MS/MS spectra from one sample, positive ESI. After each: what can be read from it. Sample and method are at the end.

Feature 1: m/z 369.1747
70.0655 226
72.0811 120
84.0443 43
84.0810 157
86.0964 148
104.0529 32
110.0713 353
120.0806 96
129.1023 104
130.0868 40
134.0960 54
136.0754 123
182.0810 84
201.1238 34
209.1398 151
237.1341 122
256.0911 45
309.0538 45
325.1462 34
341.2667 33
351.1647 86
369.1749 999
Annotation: Likely formula C14H26N4O6 ([M+Na]+, ion C14H26N4NaO6+). Another ion of the same compound would help confirm this. Retention time: 41 s.
Peaks: m/z 369.1749 precursor; m/z 351.1647 C14H24N4NaO5+ (H2O lost); m/z 325.1462 C12H22N4NaO5+ (C2H4O lost); m/z 182.0810 C9H12NO3+ (C5H14N3NaO3 lost); m/z 136.0754 C8H10NO+; m/z 134.0960 C9H12N+; m/z 130.0868 C6H12NO2+; m/z 129.1023 C6H13N2O+; m/z 120.0806 C8H10N+; m/z 110.0713 C5H8N3+; m/z 86.0964 C5H12N+; m/z 84.0810 C5H10N+; m/z 84.0443 C4H6NO+; m/z 72.0811 C4H10N+; m/z 70.0655 C4H8N+

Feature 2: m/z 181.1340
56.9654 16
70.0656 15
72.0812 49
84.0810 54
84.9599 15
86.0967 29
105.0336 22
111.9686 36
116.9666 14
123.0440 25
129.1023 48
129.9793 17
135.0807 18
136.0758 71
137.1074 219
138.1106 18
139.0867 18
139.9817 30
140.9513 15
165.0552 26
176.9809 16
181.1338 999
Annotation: Tentative composition C10H17N2O+. This scan alone may not settle the call. Retention time: 38 s.
Peaks: m/z 181.1338 precursor; m/z 139.0867 C7H11N2O+ (C3H6 lost); m/z 137.1074 C8H13N2+ (C2H4O lost); m/z 136.0758 C8H10NO+ (C2H7N lost); m/z 135.0807 C9H11O+ (CH6N2 lost); m/z 129.1023 C6H13N2O+ (C4H4 lost); m/z 86.0967 C5H12N+ (C5H5NO lost); m/z 84.0810 C5H10N+ (C5H7NO lost); m/z 72.0812 C4H10N+ (C6H7NO lost); m/z 70.0656 C4H8N+ (C6H9NO lost)

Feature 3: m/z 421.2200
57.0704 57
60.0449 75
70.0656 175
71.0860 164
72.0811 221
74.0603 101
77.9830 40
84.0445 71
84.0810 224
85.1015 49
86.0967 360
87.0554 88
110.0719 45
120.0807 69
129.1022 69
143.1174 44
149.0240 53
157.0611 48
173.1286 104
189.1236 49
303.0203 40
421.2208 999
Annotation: Fragments with one fitting formula: 120.0807 C8H10N+, 87.0554 C3H7N2O+, 86.0967 C5H12N+, 85.1015 C6H13+, 84.0810 C5H10N+, 84.0445 C4H6NO+, 74.0603 C3H8NO+, 72.0811 C4H10N+, 71.0860 C5H11+, 70.0656 C4H8N+, 60.0449 C2H6NO+, 57.0704 C4H9+. Tentative formulas, best first: C18H33N2O9+ (score 0.09, explains 100%). Retention time: 42 s.

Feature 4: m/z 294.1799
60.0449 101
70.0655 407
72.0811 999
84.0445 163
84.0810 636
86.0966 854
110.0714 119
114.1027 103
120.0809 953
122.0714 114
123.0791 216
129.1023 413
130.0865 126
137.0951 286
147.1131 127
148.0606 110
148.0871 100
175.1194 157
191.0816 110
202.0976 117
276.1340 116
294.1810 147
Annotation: Likely formula C15H23N3O3 ([M+H]+, ion C15H24N3O3+). Retention time: 39 s.
Peaks: m/z 294.1810 precursor; m/z 202.0976 C13H14O2+•; m/z 191.0816 C10H11N2O2+ (C5H13NO lost); m/z 148.0871 C8H10N3+ (C7H14O3 lost); m/z 147.1131 C6H15N2O2+ (C9H9NO lost); m/z 130.0865 C6H12NO2+ (C9H12N2O lost); m/z 129.1023 C6H13N2O+ (C9H11NO2 lost); m/z 123.0791 C6H9N3+•; m/z 122.0714 C6H8N3+ (C9H16O3 lost); m/z 120.0809 C8H10N+ (C7H14N2O3 lost); m/z 114.1027 C5H12N3+ (C10H12O3 lost); m/z 110.0714 C5H8N3+ (C10H16O3 lost); m/z 86.0966 C5H12N+; m/z 84.0810 C5H10N+; m/z 84.0445 C4H6NO+; m/z 72.0811 C4H10N+; m/z 70.0655 C4H8N+; m/z 60.0449 C2H6NO+

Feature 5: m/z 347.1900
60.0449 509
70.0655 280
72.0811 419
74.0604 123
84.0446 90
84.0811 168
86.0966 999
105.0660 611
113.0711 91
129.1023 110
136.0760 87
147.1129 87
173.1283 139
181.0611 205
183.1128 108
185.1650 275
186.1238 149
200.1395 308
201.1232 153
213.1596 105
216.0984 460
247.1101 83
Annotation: [M+H]+ of C14H26N4O6; a weak lead is Ser-Gln-Ile, CCC(C)C(NC(=O)C(CCC(N)=O)NC(=O)C(N)CO)C(=O)O or something close to it. Class: Carboxylic acids and derivatives. Retention time: 37 s.
Peaks: m/z 216.0984 C8H14N3O4+ (C6H13NO2 lost); m/z 213.1596 C11H21N2O2+ (C3H6N2O4 lost); m/z 201.1232 C9H17N2O3+ (C5H10N2O3 lost); m/z 200.1395 C9H18N3O2+ (C5H9NO4 lost); m/z 186.1238 C8H16N3O2+ (C6H11NO4 lost); m/z 185.1650 C10H21N2O+ (C4H6N2O5 lost); m/z 183.1128 C9H15N2O2+ (C5H12N2O4 lost); m/z 181.0611 C8H9N2O3+ (C6H18N2O3 lost); m/z 173.1283 C8H17N2O2+ (C6H10N2O4 lost); m/z 147.1129 C6H15N2O2+; m/z 136.0760 C8H10NO+; m/z 129.1023 C6H13N2O+; m/z 113.0711 C5H9N2O+; m/z 105.0660 C3H9N2O2+; m/z 86.0966 C5H12N+; m/z 84.0811 C5H10N+; m/z 84.0446 C4H6NO+; m/z 74.0604 C3H8NO+; m/z 72.0811 C4H10N+; m/z 70.0655 C4H8N+; m/z 60.0449 C2H6NO+
Ranked candidates for C14H26N4O6 [M+H]+: Ser-Gln-Ile, CCC(C)C(NC(=O)C(CCC(N)=O)NC(=O)C(N)CO)C(=O)O, p=0.13; Ser-Gln-Leu, CC(C)CC(NC(=O)C(CCC(N)=O)NC(=O)C(N)CO)C(=O)O, p=0.10; not listed, p=0.77

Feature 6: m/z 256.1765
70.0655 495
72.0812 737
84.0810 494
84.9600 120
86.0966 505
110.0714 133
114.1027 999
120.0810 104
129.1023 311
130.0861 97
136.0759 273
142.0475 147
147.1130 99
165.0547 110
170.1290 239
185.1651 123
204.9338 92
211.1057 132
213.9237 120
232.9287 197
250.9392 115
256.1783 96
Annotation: Tentative composition C11H22N5O2+. This spectrum alone may not be enough to confirm it. Retention time: 41 s.
Peaks: m/z 256.1783 precursor; m/z 185.1651 C10H21N2O+ (CHN3O lost); m/z 170.1290 C8H16N3O+ (C3H6N2O lost); m/z 147.1130 C6H15N2O2+ (C5H7N3 lost); m/z 142.0475 C4H6N4O2+•; m/z 136.0759 C8H10NO+ (C3H12N4O lost); m/z 130.0861 C6H12NO2+ (C5H10N4 lost); m/z 129.1023 C6H13N2O+ (C5H9N3O lost); m/z 120.0810 C8H10N+ (C3H12N4O2 lost); m/z 114.1027 C5H12N3+ (C6H10N2O2 lost); m/z 110.0714 C5H8N3+ (C6H14N2O2 lost); m/z 86.0966 C5H12N+ (C6H10N4O2 lost); m/z 84.0810 C5H10N+ (C6H12N4O2 lost); m/z 72.0812 C4H10N+ (C7H12N4O2 lost); m/z 70.0655 C4H8N+ (C7H14N4O2 lost)
Ranked candidates for C11H21N5O2 [M+H]+: NC(N)=NCCCCNC(=O)C1CCCN1C=O, p=0.18; not listed, p=0.82

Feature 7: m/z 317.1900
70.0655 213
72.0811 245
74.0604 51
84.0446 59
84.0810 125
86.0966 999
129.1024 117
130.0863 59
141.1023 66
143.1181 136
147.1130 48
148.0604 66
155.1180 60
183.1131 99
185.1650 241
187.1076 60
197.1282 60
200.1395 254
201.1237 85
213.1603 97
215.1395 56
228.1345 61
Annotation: Fragments with one fitting formula: 86.0966 C5H12N+, 84.0810 C5H10N+, 84.0446 C4H6NO+, 74.0604 C3H8NO+, 72.0811 C4H10N+, 70.0655 C4H8N+. Tentative formulas, best first: C15H29N2O3S+ (score 0.29, explains 93%). Retention time: 36 s.

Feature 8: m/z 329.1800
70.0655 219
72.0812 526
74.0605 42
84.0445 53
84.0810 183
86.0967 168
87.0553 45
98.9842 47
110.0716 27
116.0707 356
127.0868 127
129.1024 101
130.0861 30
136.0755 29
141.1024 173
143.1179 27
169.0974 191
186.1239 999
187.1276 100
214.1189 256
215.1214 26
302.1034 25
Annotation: [M+H]+ of C14H24N4O5; a weak lead is Asn-Val-Pro, CC(C)C(NC(=O)C(N)CC(N)=O)C(=O)N1CCCC1C(=O)O or something close to it. Class: Carboxylic acids and derivatives. Retention time: 38 s.
Peaks: m/z 214.1189 C9H16N3O3+ (C5H9NO2 lost); m/z 186.1239 C8H16N3O2+ (C6H9NO3 lost); m/z 169.0974 C8H13N2O2+ (C6H12N2O3 lost); m/z 141.1024 C7H13N2O+ (C7H12N2O4 lost); m/z 129.1024 C6H13N2O+; m/z 127.0868 C6H11N2O+; m/z 116.0707 C5H10NO2+; m/z 87.0553 C3H7N2O+; m/z 86.0967 C5H12N+; m/z 84.0810 C5H10N+; m/z 84.0445 C4H6NO+; m/z 74.0605 C3H8NO+; m/z 72.0812 C4H10N+; m/z 70.0655 C4H8N+
Ranked candidates for C14H24N4O5 [M+H]+: Asn-Val-Pro, CC(C)C(NC(=O)C(N)CC(N)=O)C(=O)N1CCCC1C(=O)O, p=0.68; not listed, p=0.32

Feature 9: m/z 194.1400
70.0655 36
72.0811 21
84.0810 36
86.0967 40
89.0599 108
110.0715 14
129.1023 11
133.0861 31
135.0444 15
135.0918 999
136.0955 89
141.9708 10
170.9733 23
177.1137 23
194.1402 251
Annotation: Likely formula C9H15N5 ([M+H]+, ion C9H16N5+). Retention time: 36 s.
Peaks: m/z 194.1402 precursor; m/z 135.0918 C8H11N2+ (CH5N3 lost)

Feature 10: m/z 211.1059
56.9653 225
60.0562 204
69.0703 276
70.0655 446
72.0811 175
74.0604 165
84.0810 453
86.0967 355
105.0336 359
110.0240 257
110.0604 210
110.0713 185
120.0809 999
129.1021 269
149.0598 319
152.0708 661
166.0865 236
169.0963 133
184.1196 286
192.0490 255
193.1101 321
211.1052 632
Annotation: Tentative composition C8H16N2NaO3+. Retention time: 40 s.
Peaks: m/z 211.1052 precursor; m/z 169.0963 C8H13N2O2+ (H3NaO lost); m/z 152.0708 C8H10NO2+ (H6NNaO lost); m/z 129.1021 C6H13N2O+ (C2H3NaO2 lost); m/z 120.0809 C8H10N+ (H6NNaO3 lost); m/z 110.0604 C6H8NO+ (C2H8NNaO2 lost); m/z 110.0240 C5H4NO2+ (C3H12NNaO lost); m/z 105.0336 C7H5O+ (CH11N2NaO2 lost); m/z 86.0967 C5H12N+ (C3H4NNaO3 lost); m/z 84.0810 C5H10N+ (C3H6NNaO3 lost); m/z 74.0604 C3H8NO+ (C5H8NNaO2 lost); m/z 72.0811 C4H10N+ (C4H6NNaO3 lost); m/z 70.0655 C4H8N+ (C4H8NNaO3 lost); m/z 69.0703 C5H9+ (C3H7N2NaO3 lost)

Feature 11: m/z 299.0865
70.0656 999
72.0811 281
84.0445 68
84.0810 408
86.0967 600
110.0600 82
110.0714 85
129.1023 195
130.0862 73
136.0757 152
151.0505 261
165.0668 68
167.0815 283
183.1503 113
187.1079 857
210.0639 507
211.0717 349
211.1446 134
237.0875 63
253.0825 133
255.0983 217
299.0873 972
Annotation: Likely formula C12H14N2O7 ([M+H]+, ion C12H15N2O7+). This scan alone may not settle the call. Retention time: 43 s.
Peaks: m/z 299.0873 precursor; m/z 255.0983 C11H15N2O5+ (CO2 lost); m/z 253.0825 C11H13N2O5+ (CH2O2 lost); m/z 237.0875 C11H13N2O4+ (CH2O3 lost); m/z 211.0717 C9H11N2O4+ (C3H4O3 lost); m/z 210.0639 C9H10N2O4+•; m/z 167.0815 C8H11N2O2+ (C4H4O5 lost); m/z 165.0668 C8H9N2O2+ (C4H6O5 lost); m/z 151.0505 C7H7N2O2+ (C5H8O5 lost); m/z 136.0757 C8H10NO+ (C4H5NO6 lost); m/z 130.0862 C6H12NO2+ (C6H3NO5 lost); m/z 110.0600 C6H8NO+ (C6H7NO6 lost); m/z 84.0810 C5H10N+; m/z 84.0445 C4H6NO+; m/z 72.0811 C4H10N+; m/z 70.0656 C4H8N+
Ranked candidates for C12H14N2O7 [M+H]+: O=C(O)C1=NC(C(=O)O)CC(C=CNC(CO)C(=O)O)=C1 (in silico), p=0.16; not listed, p=0.84

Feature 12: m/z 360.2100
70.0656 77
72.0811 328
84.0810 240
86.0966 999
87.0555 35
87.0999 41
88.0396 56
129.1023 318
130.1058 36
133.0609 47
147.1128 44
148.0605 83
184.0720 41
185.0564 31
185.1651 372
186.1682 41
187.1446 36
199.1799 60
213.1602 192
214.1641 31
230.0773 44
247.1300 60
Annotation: [M+H]+ of C16H29N3O6; a weak lead is Leu-Val-Glu, CC(C)CC(N)C(=O)NC(C(=O)NC(CCC(=O)O)C(=O)O)C(C)C or something close to it. Class: Polypeptides. Retention time: 41 s.
Peaks: m/z 247.1300 C10H19N2O5+ (C6H11NO lost); m/z 230.0773 C8H12N3O5+ (C8H18O lost); m/z 213.1602 C11H21N2O2+ (C5H9NO4 lost); m/z 199.1799 C11H23N2O+ (C5H7NO5 lost); m/z 185.1651 C10H21N2O+ (C6H9NO5 lost); m/z 184.0720 C7H10N3O3+ (C9H20O3 lost); m/z 148.0605 C5H10NO4+; m/z 147.1128 C6H15N2O2+; m/z 133.0609 C4H9N2O3+; m/z 129.1023 C6H13N2O+; m/z 88.0396 C3H6NO2+; m/z 86.0966 C5H12N+; m/z 84.0810 C5H10N+; m/z 72.0811 C4H10N+; m/z 70.0656 C4H8N+
Ranked candidates for C16H29N3O6 [M+H]+: Val-Ile-Glu, CCC(C)C(NC(=O)C(N)C(C)C)C(=O)NC(CCC(=O)O)C(=O)O, p=0.06; Leu-Val-Glu, CC(C)CC(N)C(=O)NC(C(=O)NC(CCC(=O)O)C(=O)O)C(C)C, p=0.04; Ile-Val-Glu, CCC(C)C(N)C(=O)NC(C(=O)NC(CCC(=O)O)C(=O)O)C(C)C, p=0.04; not listed, p=0.86

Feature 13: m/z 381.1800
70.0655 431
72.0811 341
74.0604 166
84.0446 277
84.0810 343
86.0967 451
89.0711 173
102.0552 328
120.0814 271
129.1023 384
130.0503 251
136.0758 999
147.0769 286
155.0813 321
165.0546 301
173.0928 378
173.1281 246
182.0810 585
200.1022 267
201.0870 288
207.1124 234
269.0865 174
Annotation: Tentative formulas, best first: C22H25N2O4+ (score 0.71, explains 92%); C14H29N4O6S+ (score 0.25, explains 96%). If right, neutral C22H24N2O4, [M+H]+. Under C22H25N2O4+: assigned ions: 207.1124 C11H15N2O2+, 201.0870 C8H13N2O4+, 182.0810 C9H12NO3+, 173.1281 C8H17N2O2+, 173.0928 C7H13N2O3+, 165.0546 C9H9O3+, 155.0813 C7H11N2O2+, 147.0769 C5H11N2O3+, 136.0758 C8H10NO+, 130.0503 C5H8NO3+, 129.1023 C6H13N2O+, 120.0814 C8H10N+, 102.0552 C4H8NO2+, 89.0711 C3H9N2O+, 86.0967 C5H12N+, 84.0810 C5H10N+, 84.0446 C4H6NO+, 74.0604 C3H8NO+, 72.0811 C4H10N+, 70.0655 C4H8N+. Retention time: 36 s.

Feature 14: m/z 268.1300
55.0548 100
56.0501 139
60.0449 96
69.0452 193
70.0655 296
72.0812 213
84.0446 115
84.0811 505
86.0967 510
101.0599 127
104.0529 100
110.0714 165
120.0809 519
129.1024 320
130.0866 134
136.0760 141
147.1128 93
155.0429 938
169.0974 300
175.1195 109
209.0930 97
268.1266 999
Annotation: Fragments with one fitting formula: 120.0809 C8H10N+, 86.0967 C5H12N+, 84.0811 C5H10N+, 84.0446 C4H6NO+, 72.0812 C4H10N+, 70.0655 C4H8N+, 69.0452 C3H5N2+, 60.0449 C2H6NO+, 56.0501 C3H6N+, 55.0548 C4H7+. Retention time: 36 s.

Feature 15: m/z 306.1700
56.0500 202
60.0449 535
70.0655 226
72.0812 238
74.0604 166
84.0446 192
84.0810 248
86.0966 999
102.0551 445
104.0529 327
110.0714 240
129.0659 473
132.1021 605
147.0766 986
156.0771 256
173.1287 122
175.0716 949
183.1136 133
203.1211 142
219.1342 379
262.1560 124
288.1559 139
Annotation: Fragments with one fitting formula: 102.0551 C4H8NO2+, 86.0966 C5H12N+, 84.0810 C5H10N+, 84.0446 C4H6NO+, 74.0604 C3H8NO+, 72.0812 C4H10N+, 70.0655 C4H8N+, 60.0449 C2H6NO+, 56.0500 C3H6N+. Retention time: 40 s.

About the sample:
Source: Rattus norvegicus
Mass spectrometer: Q Exactive
Study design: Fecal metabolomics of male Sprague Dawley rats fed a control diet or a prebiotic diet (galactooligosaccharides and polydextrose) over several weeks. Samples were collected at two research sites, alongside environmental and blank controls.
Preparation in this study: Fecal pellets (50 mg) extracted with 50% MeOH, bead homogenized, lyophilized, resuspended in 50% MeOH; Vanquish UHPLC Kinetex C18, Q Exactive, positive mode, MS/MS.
Material: feces
Study: ONR RatStudy
